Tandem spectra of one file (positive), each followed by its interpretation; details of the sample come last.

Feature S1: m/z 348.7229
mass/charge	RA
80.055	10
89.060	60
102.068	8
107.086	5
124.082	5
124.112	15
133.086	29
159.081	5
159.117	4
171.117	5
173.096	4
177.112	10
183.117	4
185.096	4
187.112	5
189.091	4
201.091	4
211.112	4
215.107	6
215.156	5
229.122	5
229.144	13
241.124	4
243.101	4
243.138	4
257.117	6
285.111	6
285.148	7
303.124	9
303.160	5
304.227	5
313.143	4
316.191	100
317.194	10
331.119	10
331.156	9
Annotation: By mass alone: 133.086 C6H13O3+, 124.112 C8H14N+, 107.086 C8H11+, 89.060 C4H9O2+. Elutes at 296 s.

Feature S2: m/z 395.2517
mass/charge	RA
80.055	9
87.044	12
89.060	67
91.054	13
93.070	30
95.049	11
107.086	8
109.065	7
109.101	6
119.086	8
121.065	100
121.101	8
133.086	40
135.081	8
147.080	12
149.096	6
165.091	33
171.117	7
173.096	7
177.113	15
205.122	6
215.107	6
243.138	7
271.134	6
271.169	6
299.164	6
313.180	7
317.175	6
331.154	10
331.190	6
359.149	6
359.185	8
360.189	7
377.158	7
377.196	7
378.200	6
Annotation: By mass alone: 171.117 C13H15+, 165.091 C10H13O2+, 149.096 C10H13O+, 147.080 C10H11O+, 135.081 C9H11O+, 133.086 C6H13O3+, 121.101 C9H13+, 121.065 C8H9O+, 119.086 C9H11+, 109.101 C8H13+, 109.065 C7H9O+, 107.086 C8H11+, 95.049 C6H7O+, 93.070 C7H9+, 91.054 C7H7+, 89.060 C4H9O2+, 87.044 C4H7O2+. Elutes at 446 s.

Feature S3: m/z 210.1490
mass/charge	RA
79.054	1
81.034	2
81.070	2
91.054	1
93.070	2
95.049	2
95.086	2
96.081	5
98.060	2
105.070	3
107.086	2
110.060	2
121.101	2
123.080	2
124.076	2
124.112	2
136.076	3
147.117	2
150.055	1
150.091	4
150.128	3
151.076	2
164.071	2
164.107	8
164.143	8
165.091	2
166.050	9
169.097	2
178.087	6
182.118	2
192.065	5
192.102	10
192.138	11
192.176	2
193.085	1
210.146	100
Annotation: Precursor loses H2O to 192.138, CH2O2 to 164.143, C2H6O to 164.107, C2H4O2 to 150.128. By mass alone: 165.091 C10H13O2+, 164.143 C11H18N+, 164.107 C10H14NO+, 151.076 C9H11O2+, 150.128 C10H16N+, 150.091 C9H12NO+, 147.117 C11H15+, 136.076 C8H10NO+, 124.112 C8H14N+, 124.076 C7H10NO+, 123.080 C8H11O+, 121.101 C9H13+, 110.060 C6H8NO+, 107.086 C8H11+, 105.070 C8H9+, 98.060 C5H8NO+, 96.081 C6H10N+, 95.086 C7H11+, 95.049 C6H7O+, 93.070 C7H9+, 91.054 C7H7+, 81.070 C6H9+, 81.034 C5H5O+, 79.054 C6H7+. Elutes at 219 s.

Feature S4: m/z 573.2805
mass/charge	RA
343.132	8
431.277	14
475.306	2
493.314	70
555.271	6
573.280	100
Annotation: Ion C26H47NaO10P+, likely [M+Na]+ of C26H47O10P; structure open. Another ion of the same compound would help confirm this. Elutes at 589 s.
Peaks: 493.314 C26H46NaO7+ loss of HPO3; 555.271 C26H45NaO9P+ loss of H2O; 573.280 precursor

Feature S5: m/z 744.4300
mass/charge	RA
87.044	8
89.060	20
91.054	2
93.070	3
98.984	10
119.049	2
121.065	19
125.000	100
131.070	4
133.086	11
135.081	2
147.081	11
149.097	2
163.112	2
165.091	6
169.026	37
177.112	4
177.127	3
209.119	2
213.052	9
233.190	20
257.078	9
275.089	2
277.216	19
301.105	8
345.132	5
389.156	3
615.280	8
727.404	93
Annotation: Tentative formulas, best first: C39H63NNaO11+, score 0.52. The first would be C39H63NO11 as [M+Na]+. Under C39H63NNaO11+: peaks explained: 727.404 C39H60NaO11+, 615.280 C31H44NaO11+, 345.132 C17H22NaO6+, 301.105 C15H18NaO5+, 277.216 C18H29O2+, 257.078 C13H14NaO4+, 233.190 C16H25O+, 213.052 C11H10NaO3+, 169.026 C9H6NaO2+, 165.091 C10H13O2+, 147.081 C10H11O+, 131.070 C6H11O3+, 121.065 C8H9O+, 87.044 C4H7O2+. Precursor loses NH3 to 727.404. Elutes at 596 s.

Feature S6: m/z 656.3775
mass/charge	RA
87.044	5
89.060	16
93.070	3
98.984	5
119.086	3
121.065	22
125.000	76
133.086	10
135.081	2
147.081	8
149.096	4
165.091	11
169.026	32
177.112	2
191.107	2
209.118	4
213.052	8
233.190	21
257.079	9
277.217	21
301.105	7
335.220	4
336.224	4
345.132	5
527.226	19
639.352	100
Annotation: Tentative formulas, best first: C30H59NO12P+, score 0.37; C35H55NNaO9+, score 0.28. Precursor loses NH3 to 639.352. By mass alone: 165.091 C10H13O2+, 133.086 C6H13O3+, 121.065 C8H9O+, 89.060 C4H9O2+, 87.044 C4H7O2+. Elutes at 593 s.

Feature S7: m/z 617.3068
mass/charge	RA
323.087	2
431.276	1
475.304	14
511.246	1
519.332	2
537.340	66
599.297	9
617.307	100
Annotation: Precursor loses H2O to 599.297, HPO3 to 537.340. Elutes at 591 s.

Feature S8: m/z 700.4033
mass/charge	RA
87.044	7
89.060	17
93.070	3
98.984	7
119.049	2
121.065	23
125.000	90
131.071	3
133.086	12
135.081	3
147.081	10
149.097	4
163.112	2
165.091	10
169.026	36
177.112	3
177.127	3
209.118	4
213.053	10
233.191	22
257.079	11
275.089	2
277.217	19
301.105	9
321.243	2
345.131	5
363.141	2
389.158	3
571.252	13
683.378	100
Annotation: Tentative formulas, best first: C37H59NNaO10+, score 0.52. The first would be C37H59NO10 as [M+Na]+. Under C37H59NNaO10+: assigned ions: 683.378 C37H56NaO10+, 571.252 C29H40NaO10+, 345.131 C17H22NaO6+, 301.105 C15H18NaO5+, 277.217 C18H29O2+, 257.079 C13H14NaO4+, 233.191 C16H25O+, 213.053 C11H10NaO3+, 169.026 C9H6NaO2+, 165.091 C10H13O2+, 147.081 C10H11O+, 121.065 C8H9O+, 87.044 C4H7O2+. Precursor loses NH3 to 683.378. Elutes at 594 s.

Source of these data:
Source given for the study: environmental samples
Instrument: Q Exactive
Preparation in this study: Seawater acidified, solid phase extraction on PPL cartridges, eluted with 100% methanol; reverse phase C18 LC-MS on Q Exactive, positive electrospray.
Extract: solid phase extraction (PPL), methanol
Material: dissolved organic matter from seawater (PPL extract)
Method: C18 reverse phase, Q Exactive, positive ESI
Project: Lab ETNP 2017 and 2018
